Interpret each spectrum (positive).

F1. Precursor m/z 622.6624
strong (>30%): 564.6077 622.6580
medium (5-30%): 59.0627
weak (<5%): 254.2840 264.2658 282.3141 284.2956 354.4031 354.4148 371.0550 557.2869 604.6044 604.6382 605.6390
Formula candidates: C40H84N3O+, score 0.25. RT 9.3 min.

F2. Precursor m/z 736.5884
strong (>30%): 391.3210 736.5833
medium (5-30%): 385.2709 701.5551 719.5590
weak (<5%): 184.0733 185.0789 227.1774 293.2274 299.2697 309.2221 311.2359 389.3055 393.3349
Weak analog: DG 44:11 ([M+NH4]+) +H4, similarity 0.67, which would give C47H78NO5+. Neutral losses: H2O + NH3 to 701.5551. RT 7.9 min.

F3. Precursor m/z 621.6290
strong (>30%): 621.6290 [precursor]
medium (5-30%): 309.3257 [C20H41N2+] 310.3084 327.3358 [C20H43N2O+] 337.3576 [C22H45N2+] 338.3411 [C22H44NO+] 355.3661
weak (<5%): 281.2937 282.2777 299.3028 365.3900 [C24H49N2+] 366.3733 [C24H48NO+] 383.3997 [C24H51N2O+] 603.6161
Likely formula C40H80N2O2 ([M+H]+, ion C40H81N2O2+). (p = 0.99). RT 8.8 min.
Candidates for C40H80N2O2 [M+H]+, with the chance of each: CCCCCCCCCCCCCCCCCCCC(=O)NCCNC(=O)CCCCCCCCCCCCCCCCC (in silico) 21% | not listed 79%

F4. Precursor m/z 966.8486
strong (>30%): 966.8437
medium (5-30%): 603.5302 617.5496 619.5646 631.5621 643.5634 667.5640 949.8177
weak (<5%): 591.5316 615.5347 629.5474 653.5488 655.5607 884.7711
Composition C62H112NO6+; not identified further. This scan alone may not settle the call. RT 10.8 min.

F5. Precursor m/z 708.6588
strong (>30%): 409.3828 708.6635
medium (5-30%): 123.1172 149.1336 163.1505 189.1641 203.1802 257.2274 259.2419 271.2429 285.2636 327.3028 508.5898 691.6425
Low-mass fragments fit 149.1336 C11H17+, 123.1172 C9H15+. RT 10.2 min.

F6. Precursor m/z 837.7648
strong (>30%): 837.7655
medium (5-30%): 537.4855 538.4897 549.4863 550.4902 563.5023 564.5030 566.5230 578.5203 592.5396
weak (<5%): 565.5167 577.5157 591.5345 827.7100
Best ion formula, uncertain: C51H101N2O6+. This ion alone may not settle the call. RT 10.4 min.

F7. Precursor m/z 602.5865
strong (>30%): 262.2534 [C18H32N+] 602.5850 [precursor]
medium (5-30%): 280.2638 [C18H34NO+] 567.5255 584.5750 [C40H74NO+ (loss of H2O)]
weak (<5%): 236.2372 250.2537 [C17H32N+] 313.2727 314.2767 315.2808 327.2894 328.2938 329.2975 572.5778 [C39H74NO+ (loss of CH2O)]
Likely the lipid Cer 40:2;O2 (C40H77NO3, [M+H-H2O]+). (p = 0.70). RT 8.2 min.

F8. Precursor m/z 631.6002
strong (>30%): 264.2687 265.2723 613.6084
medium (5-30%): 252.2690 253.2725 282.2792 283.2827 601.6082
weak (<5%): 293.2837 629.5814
Best ion formula, uncertain: C42H79O3+. This ion alone may not settle the call. RT 8.5 min.

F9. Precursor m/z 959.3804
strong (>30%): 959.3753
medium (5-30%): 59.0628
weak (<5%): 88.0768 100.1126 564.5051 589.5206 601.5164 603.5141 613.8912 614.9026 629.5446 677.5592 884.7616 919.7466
Low-mass fragments fit 100.1126 C6H14N+, 88.0768 C4H10NO+. RT 10.5 min.

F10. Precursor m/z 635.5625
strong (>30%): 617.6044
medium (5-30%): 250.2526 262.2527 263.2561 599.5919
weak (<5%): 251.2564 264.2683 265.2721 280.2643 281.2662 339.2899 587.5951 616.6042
Best ion formula, uncertain: C40H75O5+. This ion alone may not settle the call. Much of the strong signal is not assigned to this ion. RT 8.4 min.

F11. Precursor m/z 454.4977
strong (>30%): 454.4995 [precursor]
medium (5-30%): 282.3159 [C19H40N+] 300.3257 [C19H42NO+]
weak (<5%): 260.0660 268.3022 283.3261 284.3322 [C19H42N+] 410.4625 413.2688 437.3440
Likely formula C30H64NO ([M]+, ion C30H64NO+). (p = 0.78). RT 9.7 min.

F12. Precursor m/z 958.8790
strong (>30%): 958.8655
medium (5-30%): 100.1130
weak (<5%): 83.0862 [C6H11+] 658.5768 [C42H76NO4+] 955.7055 955.8096
Best ion formula, uncertain: C61H116NO6+. (p = 0.81). RT 10.7 min.

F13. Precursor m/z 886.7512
strong (>30%): 886.7488 [precursor]
medium (5-30%): 551.5024 [C35H67O4+] 575.5037 [C37H67O4+] 577.5146 603.5341 [C39H71O4+] 869.7228 [C55H97O7+ (loss of NH3)]
weak (<5%): 88.0763 100.1130 339.2858 573.4821 599.4969 601.5128 851.7092 [C55H95O6+ (loss of H2O + NH3)] 871.6769
Composition C55H100NO7+; not identified further. (p = 0.98). RT 9.8 min.

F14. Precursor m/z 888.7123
strong (>30%): 543.4377 575.5005 577.5157 589.4814 [C37H65O5+] 603.5267 [C38H69NO4+•] 615.4960 [C39H67O5+] 617.5173 [C39H69O5+] 621.4795 [C40H63NO4+•] 871.7395
medium (5-30%): 551.5052 [C35H67O4+] 565.4825 [C35H65O5+] 601.5245 [C42H67NO+•] 771.7357 853.7358
Composition C57H94NO6+; not identified further. Class: Glycerolipids. (p = 0.98). RT 9.5 min.

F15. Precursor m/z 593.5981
strong (>30%): 310.3103 [C20H40NO+] 593.5961 [precursor]
medium (5-30%): 309.3264 [C20H41N2+] 327.3363 [C20H43N2O+]
weak (<5%): 195.0359 338.3426 575.5878 [C38H75N2O+ (loss of H2O)] 591.6836 591.7194
Tentatively CCCCCCCCCCCCCCCCCC(=O)NCCNC(=O)CCCCCCCCCCCCCCCCC or a related isomer (C38H76N2O2, [M+H]+). Class: Fatty Acyls. (p = 0.52). RT 9.3 min.
Candidates for C38H76N2O2 [M+H]+, with the chance of each: CCCCCCCCCCCCCCCCCC(=O)NCCNC(=O)CCCCCCCCCCCCCCCCC 44% | not listed 56%

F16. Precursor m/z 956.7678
strong (>30%): 956.7745 [precursor]
medium (5-30%): 599.4948 [C38H65NO4+•] 611.4962 621.4894 [C41H65O4+] 762.6014 [C49H80NO5+] 939.7516
weak (<5%): 549.4791 [C34H63NO4+•] 609.4843 623.4899 [C40H65NO4+•] 794.7079 [C52H92NO4+] 850.6770 874.6956 [C56H92NO6+ (loss of C6H10)] 938.8208 953.7032
Best ion formula, uncertain: C62H102NO6+. (p = 0.89). RT 10.1 min.

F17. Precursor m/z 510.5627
strong (>30%): 510.5604 [precursor]
medium (5-30%): 272.2951 [C17H38NO+] 338.3782 [C23H48N+] 340.3923 356.3891 [C23H50NO+]
weak (<5%): 226.2503 254.2877 282.3148 [C19H40N+] 300.3263 [C19H42NO+] 339.3882 466.5312
Likely formula C34H72NO ([M]+, ion C34H72NO+). (p = 0.77). RT 10.5 min.
Candidates for C34H72NO [M]+, with the chance of each: CCCCCCCCCCCCCCCCC[N+](CCO)(CCCC)CCCCCCCCCCC (in silico) 14% | not listed 86%

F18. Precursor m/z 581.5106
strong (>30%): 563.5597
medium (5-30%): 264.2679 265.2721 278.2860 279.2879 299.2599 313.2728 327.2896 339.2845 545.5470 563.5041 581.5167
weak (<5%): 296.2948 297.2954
Best ion formula, uncertain: C36H69O5+. Much of the strong signal is not assigned to this ion. RT 7.7 min.

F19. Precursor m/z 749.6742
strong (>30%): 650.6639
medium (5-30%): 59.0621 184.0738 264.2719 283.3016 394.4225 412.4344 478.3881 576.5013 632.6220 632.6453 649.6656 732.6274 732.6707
Best ion formula, uncertain: C46H89N2O5+. This ion alone may not settle the call. RT 9.2 min.

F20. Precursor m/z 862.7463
strong (>30%): 563.4662 [C35H63O5+] 591.4974 [C37H67O5+] 862.7465 [precursor]
medium (5-30%): 549.4829 565.4813 [C35H65O5+] 575.5005 577.5169 [C37H69O4+] 589.4818 [C37H65O5+] 603.5347 [C39H71O4+] 827.7113 [C53H95O6+ (loss of H2O + NH3)] 845.7224 [C53H97O7+ (loss of NH3)]
weak (<5%): 547.4713 [C35H63O4+] 617.5112 680.6169 [C42H82NO5+]
Likely formula C53H96O7 ([M+NH4]+, ion C53H100NO7+). (p = 0.98). RT 9.3 min.

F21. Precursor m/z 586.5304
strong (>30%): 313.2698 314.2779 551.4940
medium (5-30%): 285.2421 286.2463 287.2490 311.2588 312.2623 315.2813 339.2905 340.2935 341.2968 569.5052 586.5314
Best ion formula, uncertain: C35H70NO5+. What was isolated is the M+2 isotope of that ion. RT 7.5 min.

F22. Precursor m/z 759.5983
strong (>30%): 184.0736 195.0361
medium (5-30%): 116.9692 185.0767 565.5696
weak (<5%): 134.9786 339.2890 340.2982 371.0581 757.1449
Formula candidates: C42H84N2O7P+, score 0.25. RT 8.2 min.

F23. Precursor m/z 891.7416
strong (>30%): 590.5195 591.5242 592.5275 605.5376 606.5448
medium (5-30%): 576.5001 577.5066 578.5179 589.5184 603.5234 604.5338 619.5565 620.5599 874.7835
Best ion formula, uncertain: C56H100NaO6+. This ion alone may not settle the call. RT 10.5 min.

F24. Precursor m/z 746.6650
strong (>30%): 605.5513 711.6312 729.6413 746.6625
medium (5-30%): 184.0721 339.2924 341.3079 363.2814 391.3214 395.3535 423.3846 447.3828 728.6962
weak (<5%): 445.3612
Neutral losses: NH3 to 729.6413, H2O + NH3 to 711.6312. RT 9.2 min.

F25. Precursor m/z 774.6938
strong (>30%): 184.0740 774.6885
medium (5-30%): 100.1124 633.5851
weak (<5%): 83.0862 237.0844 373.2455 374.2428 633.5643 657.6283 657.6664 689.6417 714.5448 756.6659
Low-mass fragments fit 100.1124 C6H14N+, 83.0862 C6H11+. RT 8.7 min.

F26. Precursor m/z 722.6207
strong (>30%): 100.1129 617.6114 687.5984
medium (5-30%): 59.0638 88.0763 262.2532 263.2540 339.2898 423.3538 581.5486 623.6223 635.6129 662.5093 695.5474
Low-mass fragments fit 100.1129 C6H14N+, 88.0763 C4H10NO+. RT 8.4 min.

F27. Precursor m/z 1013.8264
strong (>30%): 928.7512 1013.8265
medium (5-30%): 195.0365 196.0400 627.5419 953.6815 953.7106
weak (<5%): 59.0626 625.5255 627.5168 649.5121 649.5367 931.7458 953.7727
Best ion formula, uncertain: C65H109N2O6+. This ion alone may not settle the call. RT 10.3 min.

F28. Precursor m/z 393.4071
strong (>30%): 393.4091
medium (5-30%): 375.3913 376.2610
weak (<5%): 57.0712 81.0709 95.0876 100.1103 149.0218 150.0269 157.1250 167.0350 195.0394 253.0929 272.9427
Low-mass fragments fit 81.0709 C6H9+. RT 8.8 min.

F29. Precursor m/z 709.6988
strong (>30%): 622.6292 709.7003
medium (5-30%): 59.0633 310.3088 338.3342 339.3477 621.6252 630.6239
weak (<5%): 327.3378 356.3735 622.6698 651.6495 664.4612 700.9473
Formula candidates: C48H89N2O+, score 0.20. RT 8.7 min.

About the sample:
Sample origin: Homo sapiens
Sample metadata: strain: Huh-7; method: positive mode QTOF; material: cultured liver cells
Project: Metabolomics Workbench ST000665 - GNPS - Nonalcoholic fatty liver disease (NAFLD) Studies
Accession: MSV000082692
